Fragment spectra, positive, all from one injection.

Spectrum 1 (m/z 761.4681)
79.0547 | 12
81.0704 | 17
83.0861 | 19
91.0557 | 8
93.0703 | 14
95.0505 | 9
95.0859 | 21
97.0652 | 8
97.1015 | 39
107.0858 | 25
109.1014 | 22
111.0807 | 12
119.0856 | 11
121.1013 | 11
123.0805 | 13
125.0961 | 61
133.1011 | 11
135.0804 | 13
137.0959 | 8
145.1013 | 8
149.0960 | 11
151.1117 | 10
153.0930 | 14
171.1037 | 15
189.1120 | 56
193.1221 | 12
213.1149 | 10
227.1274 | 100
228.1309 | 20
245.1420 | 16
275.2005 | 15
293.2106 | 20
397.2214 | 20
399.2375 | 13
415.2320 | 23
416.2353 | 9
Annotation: Low-mass fragments fit 151.1117 C10H15O+, 145.1013 C11H13+, 137.0959 C9H13O+, 119.0856 C9H11+, 111.0807 C7H11O+, 109.1014 C8H13+, 107.0858 C8H11+, 97.1015 C7H13+, 97.0652 C6H9O+, 95.0859 C7H11+, 93.0703 C7H9+, 83.0861 C6H11+, 81.0704 C6H9+, 79.0547 C6H7+. It comes off at 5.1 min.

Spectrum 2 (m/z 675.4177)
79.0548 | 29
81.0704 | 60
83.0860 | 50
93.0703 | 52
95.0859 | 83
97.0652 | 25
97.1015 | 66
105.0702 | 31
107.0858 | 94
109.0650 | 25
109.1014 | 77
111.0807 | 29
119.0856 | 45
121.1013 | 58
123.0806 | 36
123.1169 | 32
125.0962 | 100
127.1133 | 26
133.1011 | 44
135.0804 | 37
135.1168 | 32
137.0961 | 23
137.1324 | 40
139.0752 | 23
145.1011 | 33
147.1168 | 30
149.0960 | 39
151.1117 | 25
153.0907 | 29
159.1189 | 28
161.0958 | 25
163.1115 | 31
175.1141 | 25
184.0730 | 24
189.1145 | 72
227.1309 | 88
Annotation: Low-mass fragments fit 163.1115 C11H15O+, 151.1117 C10H15O+, 147.1168 C11H15+, 145.1011 C11H13+, 137.1324 C10H17+, 137.0961 C9H13O+, 135.1168 C10H15+, 123.1169 C9H15+, 119.0856 C9H11+, 111.0807 C7H11O+, 109.1014 C8H13+, 109.0650 C7H9O+, 107.0858 C8H11+, 105.0702 C8H9+, 97.1015 C7H13+, 97.0652 C6H9O+, 95.0859 C7H11+, 93.0703 C7H9+, 83.0860 C6H11+, 81.0704 C6H9+. It comes off at 5.2 min.

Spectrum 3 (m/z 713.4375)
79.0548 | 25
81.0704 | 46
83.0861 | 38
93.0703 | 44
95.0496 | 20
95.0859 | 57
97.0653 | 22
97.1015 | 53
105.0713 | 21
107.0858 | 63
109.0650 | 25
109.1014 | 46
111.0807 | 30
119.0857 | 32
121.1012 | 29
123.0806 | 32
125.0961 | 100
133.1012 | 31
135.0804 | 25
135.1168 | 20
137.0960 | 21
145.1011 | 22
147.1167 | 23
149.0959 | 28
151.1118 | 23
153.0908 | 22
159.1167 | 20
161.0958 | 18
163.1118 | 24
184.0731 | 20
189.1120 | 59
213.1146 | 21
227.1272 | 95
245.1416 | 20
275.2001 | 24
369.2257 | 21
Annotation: Low-mass fragments fit 163.1118 C11H15O+, 159.1167 C12H15+, 151.1118 C10H15O+, 147.1167 C11H15+, 145.1011 C11H13+, 137.0960 C9H13O+, 135.1168 C10H15+, 119.0857 C9H11+, 111.0807 C7H11O+, 109.1014 C8H13+, 109.0650 C7H9O+, 107.0858 C8H11+, 97.1015 C7H13+, 97.0653 C6H9O+, 95.0859 C7H11+, 95.0496 C6H7O+, 93.0703 C7H9+, 83.0861 C6H11+, 81.0704 C6H9+, 79.0548 C6H7+. Ranked ion formulas (unconfirmed): C38H66O10P+, score 0.49; C43H62NaO7+, score 0.09; C40H61N2O9+, score 0.08. It comes off at 5.2 min.

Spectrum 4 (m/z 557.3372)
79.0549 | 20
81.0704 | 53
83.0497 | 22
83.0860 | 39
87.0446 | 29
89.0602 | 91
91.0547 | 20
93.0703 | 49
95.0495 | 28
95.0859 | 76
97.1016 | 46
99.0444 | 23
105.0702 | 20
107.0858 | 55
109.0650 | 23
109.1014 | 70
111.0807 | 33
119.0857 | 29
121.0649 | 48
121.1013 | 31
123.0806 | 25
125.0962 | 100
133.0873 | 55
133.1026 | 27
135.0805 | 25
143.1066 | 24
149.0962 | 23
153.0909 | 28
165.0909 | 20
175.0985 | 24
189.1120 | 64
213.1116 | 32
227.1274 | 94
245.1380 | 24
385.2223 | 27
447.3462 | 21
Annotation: Low-mass fragments fit 143.1066 C8H15O2+, 121.0649 C8H9O+, 119.0857 C9H11+, 111.0807 C7H11O+, 109.1014 C8H13+, 109.0650 C7H9O+, 107.0858 C8H11+, 105.0702 C8H9+, 99.0444 C5H7O2+, 97.1016 C7H13+, 95.0859 C7H11+, 95.0495 C6H7O+, 93.0703 C7H9+, 91.0547 C7H7+, 89.0602 C4H9O2+, 87.0446 C4H7O2+, 83.0860 C6H11+, 83.0497 C5H7O+, 81.0704 C6H9+. It comes off at 5.2 min.

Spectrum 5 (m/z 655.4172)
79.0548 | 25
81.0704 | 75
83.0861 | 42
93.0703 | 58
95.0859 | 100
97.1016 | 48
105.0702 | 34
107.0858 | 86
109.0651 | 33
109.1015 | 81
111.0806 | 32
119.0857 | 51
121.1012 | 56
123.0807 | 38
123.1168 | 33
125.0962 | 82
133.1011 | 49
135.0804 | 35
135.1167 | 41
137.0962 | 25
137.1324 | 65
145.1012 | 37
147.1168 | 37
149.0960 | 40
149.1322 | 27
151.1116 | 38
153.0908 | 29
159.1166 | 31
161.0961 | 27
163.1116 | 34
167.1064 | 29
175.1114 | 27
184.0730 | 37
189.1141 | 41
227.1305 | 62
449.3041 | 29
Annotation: Low-mass fragments fit 163.1116 C11H15O+, 159.1166 C12H15+, 151.1116 C10H15O+, 149.1322 C11H17+, 147.1168 C11H15+, 145.1012 C11H13+, 137.1324 C10H17+, 137.0962 C9H13O+, 135.1167 C10H15+, 123.1168 C9H15+, 119.0857 C9H11+, 111.0806 C7H11O+, 109.1015 C8H13+, 109.0651 C7H9O+, 107.0858 C8H11+, 105.0702 C8H9+, 97.1016 C7H13+, 95.0859 C7H11+, 93.0703 C7H9+, 83.0861 C6H11+, 81.0704 C6H9+, 79.0548 C6H7+. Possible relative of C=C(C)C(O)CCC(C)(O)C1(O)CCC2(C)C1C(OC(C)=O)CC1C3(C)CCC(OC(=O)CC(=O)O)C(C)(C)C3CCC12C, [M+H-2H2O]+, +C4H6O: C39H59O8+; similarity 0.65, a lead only. It comes off at 5.2 min.

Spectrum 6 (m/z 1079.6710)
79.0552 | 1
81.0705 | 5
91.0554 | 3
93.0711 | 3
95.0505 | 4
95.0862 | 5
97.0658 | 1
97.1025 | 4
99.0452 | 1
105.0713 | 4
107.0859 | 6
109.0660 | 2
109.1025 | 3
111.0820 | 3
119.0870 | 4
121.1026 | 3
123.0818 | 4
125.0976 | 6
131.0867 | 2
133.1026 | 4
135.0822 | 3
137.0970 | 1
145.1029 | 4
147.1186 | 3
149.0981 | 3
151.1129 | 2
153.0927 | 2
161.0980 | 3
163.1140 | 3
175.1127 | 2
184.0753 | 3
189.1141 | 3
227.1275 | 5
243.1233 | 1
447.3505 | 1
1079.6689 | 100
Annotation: Low-mass fragments fit 107.0859 C8H11+, 81.0705 C6H9+. It comes off at 5.4 min.

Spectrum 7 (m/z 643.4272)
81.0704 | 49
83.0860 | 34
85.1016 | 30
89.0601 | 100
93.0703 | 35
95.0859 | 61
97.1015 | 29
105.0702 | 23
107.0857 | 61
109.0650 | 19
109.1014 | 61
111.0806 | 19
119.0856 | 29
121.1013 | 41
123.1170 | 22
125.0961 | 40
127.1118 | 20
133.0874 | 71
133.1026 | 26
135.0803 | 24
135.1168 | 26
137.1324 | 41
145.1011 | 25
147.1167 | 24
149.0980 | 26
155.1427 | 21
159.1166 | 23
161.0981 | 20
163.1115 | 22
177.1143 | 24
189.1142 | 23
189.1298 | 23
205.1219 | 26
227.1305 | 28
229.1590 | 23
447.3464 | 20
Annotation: Low-mass fragments fit 163.1115 C11H15O+, 159.1166 C12H15+, 155.1427 C10H19O+, 147.1167 C11H15+, 145.1011 C11H13+, 137.1324 C10H17+, 135.1168 C10H15+, 127.1118 C8H15O+, 123.1170 C9H15+, 119.0856 C9H11+, 111.0806 C7H11O+, 109.1014 C8H13+, 109.0650 C7H9O+, 107.0857 C8H11+, 105.0702 C8H9+, 97.1015 C7H13+, 95.0859 C7H11+, 93.0703 C7H9+, 89.0601 C4H9O2+, 85.1016 C6H13+, 83.0860 C6H11+, 81.0704 C6H9+. It comes off at 5.4 min.

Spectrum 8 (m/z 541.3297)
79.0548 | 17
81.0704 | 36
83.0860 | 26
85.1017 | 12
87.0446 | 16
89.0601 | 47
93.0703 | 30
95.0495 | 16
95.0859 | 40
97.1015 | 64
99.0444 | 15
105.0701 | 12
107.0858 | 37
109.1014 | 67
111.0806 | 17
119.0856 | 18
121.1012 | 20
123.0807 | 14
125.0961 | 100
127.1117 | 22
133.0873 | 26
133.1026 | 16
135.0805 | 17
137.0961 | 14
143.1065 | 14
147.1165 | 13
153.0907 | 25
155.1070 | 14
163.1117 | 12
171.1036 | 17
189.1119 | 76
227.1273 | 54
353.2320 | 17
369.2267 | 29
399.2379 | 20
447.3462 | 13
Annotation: Low-mass fragments fit 163.1117 C11H15O+, 155.1070 C9H15O2+, 147.1165 C11H15+, 143.1065 C8H15O2+, 137.0961 C9H13O+, 127.1117 C8H15O+, 119.0856 C9H11+, 111.0806 C7H11O+, 109.1014 C8H13+, 107.0858 C8H11+, 105.0701 C8H9+, 99.0444 C5H7O2+, 97.1015 C7H13+, 95.0859 C7H11+, 95.0495 C6H7O+, 93.0703 C7H9+, 89.0601 C4H9O2+, 87.0446 C4H7O2+, 85.1017 C6H13+, 83.0860 C6H11+, 81.0704 C6H9+, 79.0548 C6H7+. Ranked ion formulas (unconfirmed): C29H50O7P+, score 0.08. It comes off at 5.4 min.

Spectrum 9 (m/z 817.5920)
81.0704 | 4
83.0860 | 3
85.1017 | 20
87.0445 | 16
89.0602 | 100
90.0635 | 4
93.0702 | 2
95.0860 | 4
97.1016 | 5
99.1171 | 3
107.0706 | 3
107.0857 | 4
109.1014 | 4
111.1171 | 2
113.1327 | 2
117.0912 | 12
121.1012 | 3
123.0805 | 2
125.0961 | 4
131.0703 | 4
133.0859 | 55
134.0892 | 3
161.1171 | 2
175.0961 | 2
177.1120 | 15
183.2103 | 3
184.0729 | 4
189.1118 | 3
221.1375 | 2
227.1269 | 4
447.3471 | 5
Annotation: Best ion formula, uncertain: C41H85O15+. It comes off at 5.5 min.
Candidates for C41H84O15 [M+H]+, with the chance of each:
- CCCCCCCCCCCCCOCCOCCOCCOCCOCCOCCOCCOCCOCCOCCOCCOCCOCCOCCO 0.43
- none of these 0.57
Assigned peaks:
- 85.1017: C6H13+
- 87.0445: C4H7O2+
- 89.0602: C4H9O2+
- 95.0860: C7H11+
- 97.1016: C7H13+
- 117.0912: C6H13O2+
- 131.0703: C6H11O3+
- 177.1120: C8H17O4+
- 447.3471: C28H47O4+

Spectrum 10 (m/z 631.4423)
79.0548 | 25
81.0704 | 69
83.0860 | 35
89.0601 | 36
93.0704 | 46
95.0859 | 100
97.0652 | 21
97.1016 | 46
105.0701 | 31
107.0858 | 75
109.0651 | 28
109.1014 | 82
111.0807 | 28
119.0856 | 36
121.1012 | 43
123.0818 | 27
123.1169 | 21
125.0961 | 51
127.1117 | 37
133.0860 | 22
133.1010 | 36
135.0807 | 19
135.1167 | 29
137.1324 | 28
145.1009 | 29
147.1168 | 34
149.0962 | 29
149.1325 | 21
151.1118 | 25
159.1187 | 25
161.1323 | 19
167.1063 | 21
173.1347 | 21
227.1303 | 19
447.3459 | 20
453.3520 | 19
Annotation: Low-mass fragments fit 161.1323 C12H17+, 151.1118 C10H15O+, 149.1325 C11H17+, 147.1168 C11H15+, 145.1009 C11H13+, 137.1324 C10H17+, 135.1167 C10H15+, 127.1117 C8H15O+, 123.1169 C9H15+, 119.0856 C9H11+, 111.0807 C7H11O+, 109.1014 C8H13+, 109.0651 C7H9O+, 107.0858 C8H11+, 105.0701 C8H9+, 97.1016 C7H13+, 97.0652 C6H9O+, 95.0859 C7H11+, 93.0704 C7H9+, 89.0601 C4H9O2+, 83.0860 C6H11+, 81.0704 C6H9+, 79.0548 C6H7+. Ranked ion formulas (unconfirmed): C34H63O10+, score 0.36. It comes off at 5.6 min.

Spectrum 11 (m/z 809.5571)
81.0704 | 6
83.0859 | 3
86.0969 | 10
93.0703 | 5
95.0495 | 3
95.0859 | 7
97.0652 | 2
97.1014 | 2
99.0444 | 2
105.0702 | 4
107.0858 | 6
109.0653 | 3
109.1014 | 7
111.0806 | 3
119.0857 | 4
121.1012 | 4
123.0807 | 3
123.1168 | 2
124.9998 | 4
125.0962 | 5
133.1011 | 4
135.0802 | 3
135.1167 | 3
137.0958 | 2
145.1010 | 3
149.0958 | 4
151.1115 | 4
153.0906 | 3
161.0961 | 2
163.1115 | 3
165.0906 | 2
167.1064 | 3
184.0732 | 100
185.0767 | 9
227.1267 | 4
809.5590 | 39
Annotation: Low-mass fragments fit 109.1014 C8H13+, 107.0858 C8H11+, 95.0859 C7H11+, 93.0703 C7H9+, 86.0969 C5H12N+, 81.0704 C6H9+. It comes off at 5.6 min.

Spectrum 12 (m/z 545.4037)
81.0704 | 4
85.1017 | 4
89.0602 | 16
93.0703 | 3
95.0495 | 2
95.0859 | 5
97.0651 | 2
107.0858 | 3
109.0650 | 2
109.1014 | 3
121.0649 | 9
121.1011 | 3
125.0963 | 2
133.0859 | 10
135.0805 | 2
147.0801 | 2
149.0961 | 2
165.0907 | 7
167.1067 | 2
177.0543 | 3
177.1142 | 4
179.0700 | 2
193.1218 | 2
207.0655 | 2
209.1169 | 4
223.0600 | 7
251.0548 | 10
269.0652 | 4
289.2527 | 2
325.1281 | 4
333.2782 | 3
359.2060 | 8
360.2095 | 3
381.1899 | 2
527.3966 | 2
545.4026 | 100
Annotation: Low-mass fragments fit 121.0649 C8H9O+, 109.1014 C8H13+, 109.0650 C7H9O+, 107.0858 C8H11+, 97.0651 C6H9O+, 95.0859 C7H11+, 95.0495 C6H7O+, 93.0703 C7H9+, 89.0602 C4H9O2+, 85.1017 C6H13+, 81.0704 C6H9+. It comes off at 5.7 min.

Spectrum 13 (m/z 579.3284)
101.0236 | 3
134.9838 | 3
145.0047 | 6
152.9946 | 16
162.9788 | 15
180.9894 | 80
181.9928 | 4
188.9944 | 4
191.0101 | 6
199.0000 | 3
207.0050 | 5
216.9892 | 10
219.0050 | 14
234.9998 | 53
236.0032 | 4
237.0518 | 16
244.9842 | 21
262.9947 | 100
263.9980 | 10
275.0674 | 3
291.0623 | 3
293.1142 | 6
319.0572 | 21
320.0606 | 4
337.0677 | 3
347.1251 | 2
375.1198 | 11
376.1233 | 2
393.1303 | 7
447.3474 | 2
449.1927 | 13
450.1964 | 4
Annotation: Best ion formula, uncertain: C28H52O10P+. It comes off at 5.7 min.
Assigned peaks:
- 145.0047: C5H6O3P+
- 152.9946: C3H6O5P+
- 162.9788: C4H4O5P+
- 180.9894: C4H6O6P+
- 191.0101: C6H8O5P+
- 207.0050: C6H8O6P+
- 216.9892: C7H6O6P+
- 219.0050: C7H8O6P+
- 234.9998: C7H8O7P+
- 237.0518: C8H14O6P+
- 244.9842: C8H6O7P+
- 262.9947: C8H8O8P+
- 293.1142: C12H22O6P+
- 393.1303: C16H26O9P+ loss of C12H26O
- 449.1927: C20H34O9P+ loss of C8H18O

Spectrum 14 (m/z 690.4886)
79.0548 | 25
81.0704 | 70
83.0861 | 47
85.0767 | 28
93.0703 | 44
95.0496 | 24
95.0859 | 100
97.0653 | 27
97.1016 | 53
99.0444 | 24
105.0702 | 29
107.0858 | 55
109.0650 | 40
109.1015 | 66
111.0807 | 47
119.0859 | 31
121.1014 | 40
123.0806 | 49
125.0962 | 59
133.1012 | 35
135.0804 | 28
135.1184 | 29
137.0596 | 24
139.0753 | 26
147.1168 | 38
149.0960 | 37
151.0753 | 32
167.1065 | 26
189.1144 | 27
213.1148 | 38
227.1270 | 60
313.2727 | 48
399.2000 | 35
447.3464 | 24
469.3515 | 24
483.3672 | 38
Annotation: Low-mass fragments fit 147.1168 C11H15+, 119.0859 C9H11+, 111.0807 C7H11O+, 109.1015 C8H13+, 109.0650 C7H9O+, 107.0858 C8H11+, 105.0702 C8H9+, 99.0444 C5H7O2+, 97.1016 C7H13+, 97.0653 C6H9O+, 95.0859 C7H11+, 95.0496 C6H7O+, 93.0703 C7H9+, 83.0861 C6H11+, 81.0704 C6H9+. It comes off at 5.8 min.

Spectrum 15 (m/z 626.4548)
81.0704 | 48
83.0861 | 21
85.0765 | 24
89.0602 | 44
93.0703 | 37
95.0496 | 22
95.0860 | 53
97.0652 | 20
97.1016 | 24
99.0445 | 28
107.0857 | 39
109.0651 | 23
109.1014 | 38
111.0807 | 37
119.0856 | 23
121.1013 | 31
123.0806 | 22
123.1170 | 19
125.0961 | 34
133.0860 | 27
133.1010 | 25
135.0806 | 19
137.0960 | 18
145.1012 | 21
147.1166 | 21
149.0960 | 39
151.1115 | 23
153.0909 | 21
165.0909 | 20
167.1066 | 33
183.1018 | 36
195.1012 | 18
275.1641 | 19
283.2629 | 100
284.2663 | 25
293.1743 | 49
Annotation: Low-mass fragments fit 151.1115 C10H15O+, 147.1166 C11H15+, 145.1012 C11H13+, 137.0960 C9H13O+, 123.1170 C9H15+, 119.0856 C9H11+, 111.0807 C7H11O+, 109.1014 C8H13+, 109.0651 C7H9O+, 107.0857 C8H11+, 99.0445 C5H7O2+, 97.1016 C7H13+, 97.0652 C6H9O+, 95.0860 C7H11+, 95.0496 C6H7O+, 93.0703 C7H9+, 89.0602 C4H9O2+, 85.0765 C4H9N2+, 83.0861 C6H11+, 81.0704 C6H9+. It comes off at 5.8 min.

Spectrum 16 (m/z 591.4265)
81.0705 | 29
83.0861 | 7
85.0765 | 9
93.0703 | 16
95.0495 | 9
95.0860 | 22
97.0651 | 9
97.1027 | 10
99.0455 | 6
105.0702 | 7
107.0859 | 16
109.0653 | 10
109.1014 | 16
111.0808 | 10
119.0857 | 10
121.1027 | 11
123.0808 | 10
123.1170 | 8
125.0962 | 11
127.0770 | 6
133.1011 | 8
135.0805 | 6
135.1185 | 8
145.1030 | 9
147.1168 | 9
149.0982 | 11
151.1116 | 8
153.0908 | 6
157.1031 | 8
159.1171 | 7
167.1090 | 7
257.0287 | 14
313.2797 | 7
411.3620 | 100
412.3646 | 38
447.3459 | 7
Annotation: Likely formula C35H58O7 ([M+H]+, ion C35H59O7+). It comes off at 5.8 min.
Candidates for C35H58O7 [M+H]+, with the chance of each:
- CCC(CCC(C)C1CCC2C3C(=O)C=C4CC(OC5OC(CO)C(O)C(O)C5O)CCC4(C)C3CCC12C)C(C)C 0.26
- none of these 0.74
Assigned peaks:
- 81.0705: C6H9+
- 83.0861: C6H11+
- 93.0703: C7H9+
- 95.0495: C6H7O+
- 95.0860: C7H11+
- 97.0651: C6H9O+
- 105.0702: C8H9+
- 107.0859: C8H11+
- 109.0653: C7H9O+
- 109.1014: C8H13+
- 111.0808: C7H11O+
- 119.0857: C9H11+
- 123.1170: C9H15+
- 147.1168: C11H15+
- 151.1116: C10H15O+
- 159.1171: C12H15+
- 411.3620: C29H47O+ loss of C6H12O6
- 447.3459: C28H47O4+ loss of C7H12O3

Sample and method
Source given for the study: Bike
Acquired on: Q Exactive
Study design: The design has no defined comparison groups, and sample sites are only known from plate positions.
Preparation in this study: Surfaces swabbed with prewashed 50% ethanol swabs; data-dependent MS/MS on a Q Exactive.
Material: swab of bike, helmet or lock surface
Setting: bike and helmet surfaces
Extract: 50% ethanol swab
Dataset: Wide MS Course Human Habitat Group 1
MassIVE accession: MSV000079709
